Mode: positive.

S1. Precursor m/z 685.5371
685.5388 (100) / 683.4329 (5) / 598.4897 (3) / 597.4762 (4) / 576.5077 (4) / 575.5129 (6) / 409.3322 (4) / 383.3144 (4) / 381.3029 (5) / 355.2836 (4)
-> Ion formula probably C41H74NaO6+. A better scan would help confirm this. Observed at 10.9 min.

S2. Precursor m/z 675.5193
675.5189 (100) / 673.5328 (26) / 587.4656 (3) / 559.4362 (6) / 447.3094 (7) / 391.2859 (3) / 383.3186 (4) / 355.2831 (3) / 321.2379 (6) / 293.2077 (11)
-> Ion formula probably C39H72NaO7+. A better scan would help confirm this. Observed at 11.6 min.

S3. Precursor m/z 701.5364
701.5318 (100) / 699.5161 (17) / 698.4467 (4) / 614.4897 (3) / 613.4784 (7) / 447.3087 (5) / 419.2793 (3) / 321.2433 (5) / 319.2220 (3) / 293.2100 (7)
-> Ion formula probably C41H74NaO7+. A better scan would help confirm this. Observed at 11.6 min.

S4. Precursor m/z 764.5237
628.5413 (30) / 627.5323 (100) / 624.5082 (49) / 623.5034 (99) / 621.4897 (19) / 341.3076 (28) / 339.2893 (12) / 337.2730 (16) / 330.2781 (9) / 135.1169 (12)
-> The ion is C43H75NO8P+. A better scan would help confirm this. Observed at 10.7 min.

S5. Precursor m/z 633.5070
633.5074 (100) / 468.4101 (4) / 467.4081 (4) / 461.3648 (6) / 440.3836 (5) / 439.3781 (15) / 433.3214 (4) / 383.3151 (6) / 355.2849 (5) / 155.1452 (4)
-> The ion is C37H70NaO6+. A better scan would help confirm this. Observed at 10.0 min.

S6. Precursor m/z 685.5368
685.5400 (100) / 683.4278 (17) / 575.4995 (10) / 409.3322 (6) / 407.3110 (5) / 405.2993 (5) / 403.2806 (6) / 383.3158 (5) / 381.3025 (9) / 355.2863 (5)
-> Ion formula probably C41H74NaO6+. Observed at 10.9 min.

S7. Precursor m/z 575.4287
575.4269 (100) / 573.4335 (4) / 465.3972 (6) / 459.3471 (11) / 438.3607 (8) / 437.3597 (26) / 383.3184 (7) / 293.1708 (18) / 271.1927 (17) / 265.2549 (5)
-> The ion is C33H60NaO6+. A better scan would help confirm this. Observed at 11.3 min.

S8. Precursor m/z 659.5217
659.5241 (100) [C39H72NaO6+ precursor] / 543.4308 (4) / 522.4637 (9) / 521.4576 (23) [C33H61O4+ loss of C6H11NaO2] / 493.4272 (5) [C31H57O4+ loss of C8H15NaO2] / 487.3769 (5) [C29H52NaO4+ loss of C10H20O2] / 377.2732 (6) / 355.2828 (15) [C19H40NaO4+] / 313.2770 (5) / 184.0715 (5)
-> C39H72NaO6+; most likely C39H72O6 as [M+Na]+. No structure assigned. Class: Glycerolipids. Observed at 10.4 min.

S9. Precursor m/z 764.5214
628.5396 (30) / 627.5349 (100) [C41H71O4+ loss of C2H4NO4P] / 625.5063 (11) / 624.5044 (49) / 623.5044 (86) [C41H67O4+ loss of C2H8NO4P] / 621.4858 (18) [C34H70O7P+ loss of C9H5NO] / 341.3081 (24) [C24H39N+•] / 339.2925 (9) / 337.2730 (18) / 219.2107 (10) [C16H27+]
-> The ion is C43H75NO8P+. Class: Glycerophospholipids. A better scan would help confirm this. Observed at 10.7 min.

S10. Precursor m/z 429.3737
429.3745 (24) [C29H49O2+ precursor] / 219.1367 (12) / 205.1239 (10) / 191.1069 (14) [C12H15O2+] / 177.0916 (25) [C11H13O2+] / 167.0695 (11) / 166.0951 (11) / 165.0910 (100) [C10H13O2+] / 151.0748 (8) [C9H11O2+] / 137.0983 (7)
-> The ion is C29H49O2+. Class: Prenol lipids. A better scan would help confirm this. Observed at 10.7 min.
Ranked candidates for C29H48O2 [M+H]+: 30% C=C(C)CCCC(C)CCCC(C)CCCC1(C)CCc2c(C)c(O)c(C)c(C)c2O1; 3% C=C(C)C(CCC(C)CCCC(C)C)CCC1(C)CCc2c(C)c(O)c(C)c(C)c2O1; 67% none of these

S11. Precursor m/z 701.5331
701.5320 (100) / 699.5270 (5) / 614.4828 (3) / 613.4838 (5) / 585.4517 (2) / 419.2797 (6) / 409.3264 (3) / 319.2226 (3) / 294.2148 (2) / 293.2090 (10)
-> Ion formula probably C41H74NaO7+. A better scan would help confirm this. Observed at 11.7 min.

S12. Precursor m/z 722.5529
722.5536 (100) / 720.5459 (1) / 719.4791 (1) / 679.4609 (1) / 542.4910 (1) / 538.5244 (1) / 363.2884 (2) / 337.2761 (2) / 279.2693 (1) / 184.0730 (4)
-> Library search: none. No formula scored well. Losses from the precursor: C6H12O6 to 542.4910. Observed at 10.5 min.

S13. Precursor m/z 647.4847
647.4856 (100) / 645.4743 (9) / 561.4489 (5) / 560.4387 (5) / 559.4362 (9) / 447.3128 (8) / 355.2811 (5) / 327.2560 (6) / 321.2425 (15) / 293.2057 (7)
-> Ion formula probably C37H68NaO7+. Observed at 11.1 min.

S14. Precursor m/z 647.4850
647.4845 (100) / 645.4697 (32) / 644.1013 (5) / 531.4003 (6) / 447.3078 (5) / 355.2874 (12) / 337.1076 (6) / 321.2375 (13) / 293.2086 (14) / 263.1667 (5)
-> Ion formula probably C37H68NaO7+. A better scan would help confirm this. Observed at 11.1 min.

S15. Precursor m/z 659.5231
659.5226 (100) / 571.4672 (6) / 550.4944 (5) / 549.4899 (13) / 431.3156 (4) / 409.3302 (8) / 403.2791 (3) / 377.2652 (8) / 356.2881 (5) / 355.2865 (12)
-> Ion formula probably C39H72NaO6+. Observed at 10.9 min.

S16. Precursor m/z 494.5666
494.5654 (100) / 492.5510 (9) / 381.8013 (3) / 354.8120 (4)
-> The ion is C34H72N+. Observed at 10.6 min.

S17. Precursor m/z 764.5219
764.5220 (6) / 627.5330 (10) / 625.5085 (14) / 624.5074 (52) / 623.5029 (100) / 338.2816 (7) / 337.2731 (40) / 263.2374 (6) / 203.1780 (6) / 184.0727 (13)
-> The ion is C43H75NO8P+. Observed at 10.5 min.

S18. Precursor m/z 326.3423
326.3429 (100) [C21H44NO+ precursor] / 286.3044 (4) / 233.8971 (5) / 88.0756 (21) [C4H10NO+]
-> Ion formula probably C21H44NO+. Observed at 9.7 min.
Ranked candidates for C21H43NO [M+H]+: 6% CCCCCCCCCCCCCCCCCNC(=O)CCC (in silico); 5% 4-heptadecylmorpholine, CCCCCCCCCCCCCCCCCN1CCOCC1; 89% none of these

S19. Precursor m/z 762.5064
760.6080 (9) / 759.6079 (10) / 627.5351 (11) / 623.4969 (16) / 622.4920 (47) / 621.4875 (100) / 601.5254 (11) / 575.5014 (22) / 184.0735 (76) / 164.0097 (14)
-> The ion is C43H73NO8P+. Observed at 10.2 min.

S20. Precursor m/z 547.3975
547.3956 (100) [C31H56NaO6+ precursor] / 545.4034 (5) / 494.0107 (4) / 459.3456 (6) [C27H48NaO4+ loss of C4H8O2] / 438.3661 (5) / 437.3621 (14) / 431.3194 (4) / 409.3329 (7) [C25H45O4+ loss of C6H11NaO2] / 265.1422 (12) [C13H22NaO4+] / 243.1597 (15) [C13H23O4+]
-> Ion formula probably C31H56NaO6+. Observed at 10.9 min.

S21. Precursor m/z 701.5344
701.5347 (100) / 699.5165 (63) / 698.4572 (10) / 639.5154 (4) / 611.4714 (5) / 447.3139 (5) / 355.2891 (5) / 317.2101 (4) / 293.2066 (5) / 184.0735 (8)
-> Ion formula probably C41H74NaO7+. A better scan would help confirm this. Observed at 11.6 min.

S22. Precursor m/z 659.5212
659.5239 (100) [C39H72NaO6+ precursor] / 522.4644 (7) / 521.4567 (22) / 493.3540 (7) / 437.3635 (4) [C27H49O4+] / 411.3528 (4) / 383.3151 (5) / 377.2596 (5) / 356.2904 (4) / 355.2845 (11) [C21H39O4+]
-> C39H72NaO6+; most likely C39H72O6 as [M+Na]+. No structure assigned. A better scan would help confirm this. Observed at 10.4 min.

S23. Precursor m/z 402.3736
402.3739 (100) [C27H48NO+ precursor] / 151.0940 (10) / 150.0913 (80) [C9H12NO+] / 133.0781 (5) / 132.0816 (12) [C9H10N+] / 119.0859 (2) / 117.9586 (1) / 107.0858 (3) / 105.0713 (3) / 85.1031 (2)
-> C27H48NO+; most likely C27H47NO as [M+H]+. No structure assigned. Observed at 10.5 min.
Ranked candidates for C27H47NO [M+H]+: 18% N-octadecyl-3-phenylpropanamide, CCCCCCCCCCCCCCCCCCNC(=O)CCc1ccccc1; 11% CCCCCCCCCCCCCCCCCCNC(=O)c1ccc(CC)cc1 (in silico); 71% none of these

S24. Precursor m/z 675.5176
675.5168 (100) [C39H72NaO7+ precursor] / 673.5339 (9) / 673.5125 (9) / 588.4725 (4) / 587.4633 (9) / 447.3090 (9) [C25H44NaO5+] / 383.3152 (4) / 355.2856 (4) [C21H39O4+] / 321.2409 (14) [C18H34NaO3+] / 293.2092 (7) [C16H30NaO3+]
-> Ion formula probably C39H72NaO7+. Observed at 11.6 min.

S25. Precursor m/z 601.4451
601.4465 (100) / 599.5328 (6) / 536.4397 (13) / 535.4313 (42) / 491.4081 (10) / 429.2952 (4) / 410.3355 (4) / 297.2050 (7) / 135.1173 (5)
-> The ion is C35H62NaO6+. A better scan would help confirm this. Observed at 11.4 min.

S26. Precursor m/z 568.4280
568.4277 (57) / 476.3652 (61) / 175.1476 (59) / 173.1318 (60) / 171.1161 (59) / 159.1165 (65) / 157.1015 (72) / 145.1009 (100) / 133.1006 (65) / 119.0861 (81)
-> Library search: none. No formula scored well. By mass alone: 157.1015 C12H13+, 119.0861 C9H11+. Observed at 9.7 min.

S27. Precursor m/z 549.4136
549.4119 (100) [C31H58NaO6+ precursor] / 433.3286 (7) [C25H46NaO4+ loss of C6H12O2] / 412.3445 (7) / 411.3479 (22) [C25H47O4+ loss of C6H11NaO2] / 383.3163 (8) [C23H43O4+ loss of C8H15NaO2] / 377.2667 (5) [C21H38NaO4+ loss of C10H20O2] / 355.2862 (7) [C21H39O4+ loss of C10H19NaO2] / 327.2528 (17) [C19H35O4+] / 183.1740 (10) [C12H23O+] / 99.0795 (5)
-> Ion formula probably C31H58NaO6+. Observed at 11.2 min.

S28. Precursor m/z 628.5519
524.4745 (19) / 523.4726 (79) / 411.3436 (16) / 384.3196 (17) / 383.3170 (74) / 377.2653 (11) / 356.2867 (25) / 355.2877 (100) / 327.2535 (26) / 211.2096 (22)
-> The ion is C37H74NO6+. This ion alone may not settle the call. Observed at 10.7 min.

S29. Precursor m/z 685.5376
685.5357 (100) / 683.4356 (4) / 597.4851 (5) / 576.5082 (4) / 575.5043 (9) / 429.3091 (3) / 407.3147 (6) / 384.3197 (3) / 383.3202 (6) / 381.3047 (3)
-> Ion formula probably C41H74NaO6+. Observed at 11.0 min.

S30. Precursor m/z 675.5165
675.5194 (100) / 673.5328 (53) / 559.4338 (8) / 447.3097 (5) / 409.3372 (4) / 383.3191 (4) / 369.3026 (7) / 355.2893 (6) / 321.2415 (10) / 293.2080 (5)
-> Ion formula probably C39H72NaO7+. A better scan would help confirm this. Observed at 11.6 min.

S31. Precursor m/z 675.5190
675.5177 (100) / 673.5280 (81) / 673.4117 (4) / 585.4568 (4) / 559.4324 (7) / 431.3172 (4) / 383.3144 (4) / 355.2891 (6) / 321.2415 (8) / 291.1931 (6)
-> Ion formula probably C39H72NaO7+. A better scan would help confirm this. Observed at 11.5 min.

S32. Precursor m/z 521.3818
521.3806 (100) [C29H54NaO6+ precursor] / 433.3256 (8) / 412.3472 (9) / 411.3481 (13) [C25H47O4+ loss of C4H7NaO2] / 405.2936 (4) / 383.3163 (12) [C23H43O4+ loss of C6H11NaO2] / 270.3147 (3) / 265.1407 (10) [C13H22NaO4+] / 244.1637 (5) / 243.1587 (25) [C13H23O4+]
-> C29H54NaO6+; most likely C29H54O6 as [M+Na]+. No structure assigned. Class: Glycerolipids. A better scan would help confirm this. Observed at 10.9 min.

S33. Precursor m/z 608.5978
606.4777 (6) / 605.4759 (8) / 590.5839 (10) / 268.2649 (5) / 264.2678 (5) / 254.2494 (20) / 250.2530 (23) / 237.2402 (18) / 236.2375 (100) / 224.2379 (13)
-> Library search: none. Ranked ion formulas (unconfirmed): C39H78NO3+ (36% of fragment height). If right, neutral C39H77NO3, [M+H]+. Under C39H78NO3+: fragments: 268.2649 C17H34NO+, 250.2530 C17H32N+, 236.2375 C16H30N+, 224.2379 C15H30N+. Observed at 10.9 min.

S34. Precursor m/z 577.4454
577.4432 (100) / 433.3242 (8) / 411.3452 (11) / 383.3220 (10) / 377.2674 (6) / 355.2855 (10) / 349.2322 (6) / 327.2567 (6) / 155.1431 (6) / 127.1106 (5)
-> The ion is C33H62NaO6+. A better scan would help confirm this. Observed at 11.7 min.

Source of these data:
Source given for the study: food metagenome
Acquired on: maXis
Preparation in this study: Standard ethanol extraction of food; C18 reversed-phase UHPLC, Bruker maXis Impact, positive polarity LC-MS/MS.
This injection: material: food; food item: custard; method: C18 RP-UHPLC, positive polarity, maXis Impact; extract: ethanol
Study: GFOP - Food - Plate9 complex
